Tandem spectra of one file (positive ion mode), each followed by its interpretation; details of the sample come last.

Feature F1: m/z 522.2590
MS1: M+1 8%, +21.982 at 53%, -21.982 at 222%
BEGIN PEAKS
- [78.0060,13]
- [83.9499,14]
- [89.0512,12]
- [121.9383,12]
- [152.1893,14]
- [164.0086,37] [C2H8NNaO4P+]
- [169.2057,12]
- [184.0735,48]
- [185.1020,11]
- [190.0747,13]
- [202.0657,21] [C15H8N+]
- [228.9627,17]
- [308.0806,13]
- [370.1667,11]
- [381.2401,18]
- [403.9699,12]
- [479.2168,100] [C23H37NaO7P+ loss of C2H5N]
- [522.2579,57] [C25H42NNaO7P+ (precursor)]
END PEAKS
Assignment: Ion formula probably C25H42NNaO7P+. Class: Glycerophospholipids. This scan alone may not settle the call. (p = 0.81). tR 225 s. CE 23.

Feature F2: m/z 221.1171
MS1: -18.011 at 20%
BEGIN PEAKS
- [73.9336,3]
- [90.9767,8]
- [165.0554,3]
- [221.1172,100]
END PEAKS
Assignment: Ion formula probably C13H17O3+. This scan alone may not settle the call. tR 247 s. CE 23.

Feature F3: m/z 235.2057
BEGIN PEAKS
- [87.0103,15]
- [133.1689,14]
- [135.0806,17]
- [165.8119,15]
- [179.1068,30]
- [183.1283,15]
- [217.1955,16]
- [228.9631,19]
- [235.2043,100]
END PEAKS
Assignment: Ion formula probably C16H27O+. This scan alone may not settle the call. The spectrum may be mixed. tR 230 s. CE 23.

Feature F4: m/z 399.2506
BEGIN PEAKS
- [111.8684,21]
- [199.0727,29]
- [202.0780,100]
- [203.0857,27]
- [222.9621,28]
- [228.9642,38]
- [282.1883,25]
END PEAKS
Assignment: Ion formula probably C18H40O7P+. The spectrum may be mixed. tR 234 s. CE 23.

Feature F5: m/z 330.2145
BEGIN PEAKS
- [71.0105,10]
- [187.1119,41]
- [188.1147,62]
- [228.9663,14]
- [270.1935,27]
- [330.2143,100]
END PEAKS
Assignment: The ion is C21H29O3+. The selected precursor is its M+1 isotope peak. The spectrum may be mixed. tR 230 s. CE 23.

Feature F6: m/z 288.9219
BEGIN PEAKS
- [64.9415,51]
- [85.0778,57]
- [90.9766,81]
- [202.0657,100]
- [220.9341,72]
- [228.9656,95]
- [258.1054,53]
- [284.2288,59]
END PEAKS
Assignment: Reads as inorganic or metal-containing ion. This scan alone may not settle the call. (p = 0.78). tR 223 s. CE 23.

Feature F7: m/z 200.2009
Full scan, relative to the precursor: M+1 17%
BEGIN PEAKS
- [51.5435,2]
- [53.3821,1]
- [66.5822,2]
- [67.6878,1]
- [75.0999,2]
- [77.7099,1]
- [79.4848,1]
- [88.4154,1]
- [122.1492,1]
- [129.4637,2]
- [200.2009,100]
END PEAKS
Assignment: Ion formula probably C12H26NO+. This scan alone may not settle the call. tR 224 s. CE 23.

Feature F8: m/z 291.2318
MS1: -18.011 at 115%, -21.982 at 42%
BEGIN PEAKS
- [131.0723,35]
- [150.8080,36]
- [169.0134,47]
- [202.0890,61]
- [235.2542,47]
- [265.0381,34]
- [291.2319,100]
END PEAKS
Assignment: The ion is C19H31O2+. This scan alone may not settle the call. tR 229 s. CE 23.

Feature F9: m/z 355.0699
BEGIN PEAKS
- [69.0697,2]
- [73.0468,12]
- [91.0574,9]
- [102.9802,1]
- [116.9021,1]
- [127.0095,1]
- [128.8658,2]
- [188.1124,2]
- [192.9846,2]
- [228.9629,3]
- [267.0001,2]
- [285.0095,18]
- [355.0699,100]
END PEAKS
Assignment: Reads as siloxane background ion. (p = 0.95). tR 240 s. CE 23.

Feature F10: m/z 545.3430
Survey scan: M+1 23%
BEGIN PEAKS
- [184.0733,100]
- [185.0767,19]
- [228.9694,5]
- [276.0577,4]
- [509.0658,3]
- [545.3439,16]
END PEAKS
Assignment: Ion C28H51NO7P+, likely [M+H]+ of C28H50NO7P; structure open. Class: Glycerophospholipids. The selected precursor is its M+1 isotope peak. (p = 0.76). tR 236 s. CE 23.

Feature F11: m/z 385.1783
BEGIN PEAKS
- [51.0044,7]
- [67.0542,29] [C5H7+]
- [69.0700,8] [C5H9+]
- [79.0542,19] [C6H7+]
- [81.0698,24] [C6H9+]
- [91.0542,26] [C7H7+]
- [93.0698,19] [C7H9+]
- [95.0854,17] [C7H11+]
- [107.0855,13] [C8H11+]
- [119.0855,11] [C9H11+]
- [121.1013,13] [C9H13+]
- [131.0854,17] [C10H11+]
- [133.1007,19] [C10H13+]
- [143.0857,9] [C11H11+]
- [145.1013,9] [C11H13+]
- [147.1167,11] [C11H15+]
- [157.1013,9] [C12H13+]
- [190.8839,7]
- [228.9686,14]
- [238.8971,8]
- [385.1779,100] [C21H30KO4+ (precursor)]
END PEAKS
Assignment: Ion formula probably C21H30KO4+. (p = 0.65) The spectrum may be mixed. tR 243 s. CE 23.

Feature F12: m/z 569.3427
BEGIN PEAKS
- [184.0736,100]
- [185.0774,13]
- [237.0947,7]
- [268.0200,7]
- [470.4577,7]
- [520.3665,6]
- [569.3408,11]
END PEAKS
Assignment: Tentatively the lipid LPC 22:6 (C30H50NO7P, [M+H]+). The selected precursor is its M+1 isotope peak. (p = 0.55). tR 240 s. CE 23.

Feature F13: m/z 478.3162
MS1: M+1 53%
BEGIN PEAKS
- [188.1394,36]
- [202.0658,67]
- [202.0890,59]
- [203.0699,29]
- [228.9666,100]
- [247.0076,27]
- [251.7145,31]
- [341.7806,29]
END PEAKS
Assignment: Ion formula probably C27H44NO6+. This scan alone may not settle the call. Much of the strong signal is not assigned to this ion. tR 232 s. CE 23.

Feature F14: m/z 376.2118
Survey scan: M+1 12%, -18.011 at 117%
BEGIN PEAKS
- [51.9380,21]
- [125.9641,20]
- [181.9486,20]
- [202.0777,100] [C16H10+•]
- [228.9702,29]
END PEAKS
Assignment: Ion formula probably C21H30NO5+. This scan alone may not settle the call. (p = 0.70). tR 234 s. CE 23.

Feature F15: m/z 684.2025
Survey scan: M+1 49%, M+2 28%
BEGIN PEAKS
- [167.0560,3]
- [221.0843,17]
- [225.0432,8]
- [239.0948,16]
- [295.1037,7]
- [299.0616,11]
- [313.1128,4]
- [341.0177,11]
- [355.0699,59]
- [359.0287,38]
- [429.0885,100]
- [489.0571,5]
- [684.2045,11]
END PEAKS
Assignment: Reads as siloxane background ion. (p = 0.95). tR 227 s. CE 23.

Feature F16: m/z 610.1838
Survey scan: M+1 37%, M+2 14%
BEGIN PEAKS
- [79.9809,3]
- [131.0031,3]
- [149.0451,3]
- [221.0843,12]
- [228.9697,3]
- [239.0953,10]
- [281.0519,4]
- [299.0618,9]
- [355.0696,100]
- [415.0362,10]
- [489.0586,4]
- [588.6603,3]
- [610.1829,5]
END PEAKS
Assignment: Reads as siloxane background ion. (p = 0.95). tR 239 s. CE 23.

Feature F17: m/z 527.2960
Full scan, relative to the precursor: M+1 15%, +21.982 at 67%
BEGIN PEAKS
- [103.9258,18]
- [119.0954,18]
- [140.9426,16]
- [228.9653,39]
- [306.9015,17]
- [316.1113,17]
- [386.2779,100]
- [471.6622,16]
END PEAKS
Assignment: Ion formula probably C27H45NO7P+. The selected precursor is its M+1 isotope peak. tR 238 s. CE 23.

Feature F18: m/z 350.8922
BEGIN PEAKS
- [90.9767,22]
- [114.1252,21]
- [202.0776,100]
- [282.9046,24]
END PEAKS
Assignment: Reads as inorganic or metal-containing ion. This scan alone may not settle the call. (p = 0.78). tR 233 s. CE 23.

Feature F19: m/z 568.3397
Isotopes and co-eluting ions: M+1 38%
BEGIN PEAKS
- [184.0733,100] [C5H15NO4P+]
- [228.9613,5]
- [228.9735,4]
- [383.2579,3]
- [568.3383,10] [C30H51NO7P+ (precursor)]
END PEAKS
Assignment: Tentatively the lipid LPC 22:6 (C30H50NO7P, [M+H]+). (p = 0.54). tR 237 s. CE 23.

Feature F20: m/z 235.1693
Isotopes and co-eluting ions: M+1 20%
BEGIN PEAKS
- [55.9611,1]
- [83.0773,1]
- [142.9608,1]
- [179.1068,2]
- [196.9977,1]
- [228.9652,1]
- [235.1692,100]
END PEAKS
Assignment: Ion formula probably C15H23O2+. tR 242 s. CE 23.

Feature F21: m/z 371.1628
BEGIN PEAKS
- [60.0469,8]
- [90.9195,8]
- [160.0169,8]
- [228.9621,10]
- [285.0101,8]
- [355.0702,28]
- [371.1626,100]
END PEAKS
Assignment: Reads as siloxane background ion. This scan alone may not settle the call. (p = 0.93) The spectrum may be mixed. tR 231 s. CE 23.

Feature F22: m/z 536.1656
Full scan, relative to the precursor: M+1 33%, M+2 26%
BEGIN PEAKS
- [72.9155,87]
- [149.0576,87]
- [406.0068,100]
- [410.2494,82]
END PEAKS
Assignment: Reads as siloxane background ion. This scan alone may not settle the call. (p = 0.93). tR 240 s. CE 23.

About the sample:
Organism or sample type: Homo sapiens
Mass spectrometer: Thermo Orbitrap Exploris 240
Treatment: mock infection
Time: 24 hours post infection
Material: cultured fibroblast cells
Strain: HFF-hTERT fibroblasts
Sample metadata: infection status: Uninfected
Study: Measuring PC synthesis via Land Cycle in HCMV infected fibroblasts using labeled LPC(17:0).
